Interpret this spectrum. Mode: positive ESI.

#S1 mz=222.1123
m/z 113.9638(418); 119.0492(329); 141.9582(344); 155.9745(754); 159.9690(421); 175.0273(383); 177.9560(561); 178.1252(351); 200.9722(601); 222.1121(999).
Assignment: Ion formula C12H16NO3+; adduct and structure open. This scan alone may not settle the call. Some main peaks are unassigned, so the spectrum may be mixed. RT = 169 s

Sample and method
Source given for the study: environmental samples
MS platform: Q Exactive
Study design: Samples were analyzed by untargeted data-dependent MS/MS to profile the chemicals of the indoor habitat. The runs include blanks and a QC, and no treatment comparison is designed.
Run details: material: surface swab; setting: roommates apartment; extract: 50% ethanol swab
Data set: MS Human Habitat Group 4
Repository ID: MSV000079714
